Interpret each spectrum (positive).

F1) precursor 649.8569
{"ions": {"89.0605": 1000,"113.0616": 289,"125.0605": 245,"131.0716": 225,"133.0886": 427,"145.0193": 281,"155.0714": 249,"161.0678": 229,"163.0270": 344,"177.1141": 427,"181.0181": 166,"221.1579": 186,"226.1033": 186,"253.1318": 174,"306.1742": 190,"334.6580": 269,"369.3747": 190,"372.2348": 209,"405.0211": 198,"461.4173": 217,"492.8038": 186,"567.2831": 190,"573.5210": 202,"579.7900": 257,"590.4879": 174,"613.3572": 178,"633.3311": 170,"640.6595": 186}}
No formula scored well. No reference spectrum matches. Observed at 5.6 min.

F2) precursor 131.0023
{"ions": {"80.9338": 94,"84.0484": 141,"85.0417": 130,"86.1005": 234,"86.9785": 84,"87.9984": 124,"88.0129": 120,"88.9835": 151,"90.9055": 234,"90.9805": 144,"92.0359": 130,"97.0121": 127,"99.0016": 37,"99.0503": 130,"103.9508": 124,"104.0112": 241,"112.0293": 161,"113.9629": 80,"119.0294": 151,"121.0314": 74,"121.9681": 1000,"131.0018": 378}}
Reads as inorganic or metal-containing ion. This scan alone may not settle the call. Observed at 5.7 min.

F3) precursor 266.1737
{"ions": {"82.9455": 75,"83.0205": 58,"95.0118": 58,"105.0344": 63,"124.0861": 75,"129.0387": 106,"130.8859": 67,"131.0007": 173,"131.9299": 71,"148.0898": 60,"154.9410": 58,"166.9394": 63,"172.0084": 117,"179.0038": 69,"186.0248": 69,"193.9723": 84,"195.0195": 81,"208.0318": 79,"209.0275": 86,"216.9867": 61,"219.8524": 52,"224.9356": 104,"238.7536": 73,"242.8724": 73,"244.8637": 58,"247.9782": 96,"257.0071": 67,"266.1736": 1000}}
Best ion formula, uncertain: C13H25NNaO3+. Another ion of the same compound would help confirm this. Observed at 5.9 min.

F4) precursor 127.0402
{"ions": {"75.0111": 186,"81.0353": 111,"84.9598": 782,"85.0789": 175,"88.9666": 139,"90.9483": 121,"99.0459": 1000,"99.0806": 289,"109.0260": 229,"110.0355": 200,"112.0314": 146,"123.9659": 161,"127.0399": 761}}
Precursor loses CO to 99.0459, CH2O2 to 81.0353. No formula scored well. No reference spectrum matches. Observed at 5.9 min.

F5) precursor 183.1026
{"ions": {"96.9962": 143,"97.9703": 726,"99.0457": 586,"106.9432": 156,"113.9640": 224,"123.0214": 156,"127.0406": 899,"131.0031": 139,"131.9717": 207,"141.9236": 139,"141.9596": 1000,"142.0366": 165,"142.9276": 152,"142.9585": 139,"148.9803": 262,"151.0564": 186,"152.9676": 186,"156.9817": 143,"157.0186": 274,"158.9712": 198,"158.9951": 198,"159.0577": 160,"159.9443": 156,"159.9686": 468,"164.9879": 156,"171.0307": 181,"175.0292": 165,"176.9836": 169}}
Ion formula C10H15O3+; adduct and structure open. This scan alone may not settle the call. Some main peaks are unassigned, so the spectrum may be mixed. Observed at 5.9 min.

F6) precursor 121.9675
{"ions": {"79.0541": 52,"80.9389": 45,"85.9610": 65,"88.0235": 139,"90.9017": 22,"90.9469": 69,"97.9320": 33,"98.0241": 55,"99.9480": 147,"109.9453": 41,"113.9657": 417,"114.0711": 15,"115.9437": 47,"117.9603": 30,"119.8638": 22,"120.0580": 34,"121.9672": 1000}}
Reads as inorganic or metal-containing ion. Observed at 6.0 min.

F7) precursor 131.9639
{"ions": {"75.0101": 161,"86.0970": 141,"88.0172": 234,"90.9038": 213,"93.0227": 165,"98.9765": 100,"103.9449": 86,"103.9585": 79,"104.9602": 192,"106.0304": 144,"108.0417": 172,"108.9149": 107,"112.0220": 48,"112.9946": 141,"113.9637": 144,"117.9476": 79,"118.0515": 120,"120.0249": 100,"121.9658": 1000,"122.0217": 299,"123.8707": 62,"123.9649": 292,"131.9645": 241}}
Reads as inorganic or metal-containing ion. This scan alone may not settle the call. Observed at 6.1 min.

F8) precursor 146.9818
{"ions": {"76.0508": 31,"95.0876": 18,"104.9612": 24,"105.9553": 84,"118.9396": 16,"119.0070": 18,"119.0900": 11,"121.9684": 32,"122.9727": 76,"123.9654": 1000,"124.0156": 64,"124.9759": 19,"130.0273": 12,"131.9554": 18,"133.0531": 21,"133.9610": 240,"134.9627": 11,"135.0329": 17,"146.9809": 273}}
Reads as inorganic or metal-containing ion. Observed at 6.2 min.

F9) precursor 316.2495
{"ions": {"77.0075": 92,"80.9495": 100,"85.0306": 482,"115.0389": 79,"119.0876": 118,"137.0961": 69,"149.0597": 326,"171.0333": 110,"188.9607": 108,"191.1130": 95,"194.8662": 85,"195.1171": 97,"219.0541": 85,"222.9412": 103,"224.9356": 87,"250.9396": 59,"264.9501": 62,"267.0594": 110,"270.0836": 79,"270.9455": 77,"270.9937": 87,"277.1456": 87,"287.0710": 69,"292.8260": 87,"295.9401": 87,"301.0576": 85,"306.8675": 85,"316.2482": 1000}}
Ion formula C17H34NO4+; adduct and structure open. This scan alone may not settle the call. Observed at 6.3 min.

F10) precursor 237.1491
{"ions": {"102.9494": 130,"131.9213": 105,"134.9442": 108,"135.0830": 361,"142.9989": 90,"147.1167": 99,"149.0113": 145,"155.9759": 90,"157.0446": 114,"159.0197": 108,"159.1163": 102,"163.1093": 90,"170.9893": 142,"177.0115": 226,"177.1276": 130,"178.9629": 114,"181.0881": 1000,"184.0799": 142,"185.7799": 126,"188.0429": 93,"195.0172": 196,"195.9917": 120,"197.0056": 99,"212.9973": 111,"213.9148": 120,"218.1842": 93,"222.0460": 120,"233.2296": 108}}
Ion formula C14H21O3+; adduct and structure open. This scan alone may not settle the call. Some main peaks are unassigned, so the spectrum may be mixed. Observed at 6.3 min.

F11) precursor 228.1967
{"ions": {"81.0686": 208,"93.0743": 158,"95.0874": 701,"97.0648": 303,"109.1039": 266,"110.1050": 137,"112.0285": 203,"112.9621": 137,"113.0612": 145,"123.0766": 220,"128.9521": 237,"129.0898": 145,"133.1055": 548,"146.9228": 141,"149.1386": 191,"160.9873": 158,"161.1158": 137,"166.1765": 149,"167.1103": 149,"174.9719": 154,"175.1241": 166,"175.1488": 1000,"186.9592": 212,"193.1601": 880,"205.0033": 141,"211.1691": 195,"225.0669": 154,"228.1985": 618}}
Precursor loses NH3 to 211.1691, H2O + NH3 to 193.1601. No formula scored well. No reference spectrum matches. Observed at 6.4 min.

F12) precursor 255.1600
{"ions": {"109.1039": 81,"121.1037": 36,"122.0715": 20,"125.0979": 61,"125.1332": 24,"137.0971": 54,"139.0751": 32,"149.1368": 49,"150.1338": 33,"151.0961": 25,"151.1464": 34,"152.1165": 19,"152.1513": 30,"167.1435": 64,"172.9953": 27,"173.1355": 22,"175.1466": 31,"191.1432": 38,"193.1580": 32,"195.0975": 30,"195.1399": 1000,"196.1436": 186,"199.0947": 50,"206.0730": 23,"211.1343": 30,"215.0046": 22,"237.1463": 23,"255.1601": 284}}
Ion formula C14H23O4+; adduct and structure open. This scan alone may not settle the call. Observed at 6.4 min.

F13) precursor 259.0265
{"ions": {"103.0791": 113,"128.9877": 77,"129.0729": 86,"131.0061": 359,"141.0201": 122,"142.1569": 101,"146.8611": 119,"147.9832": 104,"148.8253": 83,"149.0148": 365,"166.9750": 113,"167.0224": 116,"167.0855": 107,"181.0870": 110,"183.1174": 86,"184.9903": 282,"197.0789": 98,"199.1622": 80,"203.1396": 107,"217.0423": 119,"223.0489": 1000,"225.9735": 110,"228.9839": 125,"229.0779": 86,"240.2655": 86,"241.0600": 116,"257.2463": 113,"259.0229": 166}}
Best ion formula, uncertain: C13H8ClN2O2+. Observed at 6.5 min.
Peak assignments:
  223.0489: C13H7N2O2+ (HCl lost)
  149.0148: C9H6Cl+

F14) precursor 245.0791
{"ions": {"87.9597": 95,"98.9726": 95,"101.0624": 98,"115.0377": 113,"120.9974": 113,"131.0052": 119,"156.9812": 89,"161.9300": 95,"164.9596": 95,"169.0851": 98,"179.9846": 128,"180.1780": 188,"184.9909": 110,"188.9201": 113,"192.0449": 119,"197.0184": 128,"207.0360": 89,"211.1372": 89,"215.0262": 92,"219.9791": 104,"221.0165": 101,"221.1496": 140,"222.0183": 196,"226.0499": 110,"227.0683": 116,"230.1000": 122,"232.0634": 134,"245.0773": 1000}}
Best ion formula, uncertain: C12H14NaO4+. Another ion of the same compound would help confirm this. Some main peaks are unassigned, so the spectrum may be mixed. Observed at 6.6 min.

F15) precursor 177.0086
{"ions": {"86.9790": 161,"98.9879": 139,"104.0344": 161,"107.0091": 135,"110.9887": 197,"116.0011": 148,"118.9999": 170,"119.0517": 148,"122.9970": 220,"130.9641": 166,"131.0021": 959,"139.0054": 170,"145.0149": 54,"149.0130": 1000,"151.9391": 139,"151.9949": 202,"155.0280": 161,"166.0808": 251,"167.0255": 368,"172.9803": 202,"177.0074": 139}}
Precursor loses CO to 149.0130, CH2O2 to 131.0021. No formula scored well. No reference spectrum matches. Observed at 6.6 min.

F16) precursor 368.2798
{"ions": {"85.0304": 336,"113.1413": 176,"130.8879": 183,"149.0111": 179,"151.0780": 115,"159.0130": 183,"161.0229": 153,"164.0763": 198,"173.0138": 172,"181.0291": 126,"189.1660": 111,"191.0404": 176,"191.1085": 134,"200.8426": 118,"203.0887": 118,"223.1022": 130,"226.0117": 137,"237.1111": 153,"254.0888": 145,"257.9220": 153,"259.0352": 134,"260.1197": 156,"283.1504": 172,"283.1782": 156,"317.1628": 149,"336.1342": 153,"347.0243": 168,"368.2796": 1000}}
Best ion formula, uncertain: C21H38NO4+. Some main peaks are unassigned, so the spectrum may be mixed. Observed at 7.1 min.

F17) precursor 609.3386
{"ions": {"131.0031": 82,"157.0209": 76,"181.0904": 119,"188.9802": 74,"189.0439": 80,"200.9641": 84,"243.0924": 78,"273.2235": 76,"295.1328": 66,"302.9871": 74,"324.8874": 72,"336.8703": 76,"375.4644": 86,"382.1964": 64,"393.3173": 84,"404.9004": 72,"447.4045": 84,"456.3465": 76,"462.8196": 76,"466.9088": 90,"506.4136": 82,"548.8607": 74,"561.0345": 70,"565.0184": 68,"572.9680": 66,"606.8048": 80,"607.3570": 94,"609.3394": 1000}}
Best ion formula, uncertain: C34H50NaO8+. Another ion of the same compound would help confirm this. Observed at 7.3 min.

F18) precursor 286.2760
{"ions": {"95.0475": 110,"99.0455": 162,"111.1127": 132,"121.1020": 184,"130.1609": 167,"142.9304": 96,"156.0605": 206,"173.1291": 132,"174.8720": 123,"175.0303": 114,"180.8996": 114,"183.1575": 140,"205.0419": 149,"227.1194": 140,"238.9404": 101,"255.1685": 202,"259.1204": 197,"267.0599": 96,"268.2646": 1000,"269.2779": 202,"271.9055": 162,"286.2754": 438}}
Best ion formula, uncertain: C17H36NO2+. This scan alone may not settle the call. Some main peaks are unassigned, so the spectrum may be mixed. Observed at 7.3 min.

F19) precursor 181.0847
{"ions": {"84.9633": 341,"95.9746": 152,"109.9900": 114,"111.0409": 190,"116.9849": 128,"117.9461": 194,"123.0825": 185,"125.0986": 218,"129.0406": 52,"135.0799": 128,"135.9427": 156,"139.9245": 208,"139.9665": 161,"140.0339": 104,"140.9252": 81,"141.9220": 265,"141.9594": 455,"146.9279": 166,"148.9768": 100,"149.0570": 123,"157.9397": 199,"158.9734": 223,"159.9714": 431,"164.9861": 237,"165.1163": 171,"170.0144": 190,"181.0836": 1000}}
Precursor loses CH2O2 to 135.0799. No formula scored well. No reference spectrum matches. Observed at 7.4 min.

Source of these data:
Organism: Mus musculus
Acquired on: maXis 4G
Preparation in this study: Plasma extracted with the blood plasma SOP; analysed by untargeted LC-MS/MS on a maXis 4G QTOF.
Sample metadata: group: germ-free mouse
Study: Nobel twin study blood plasma
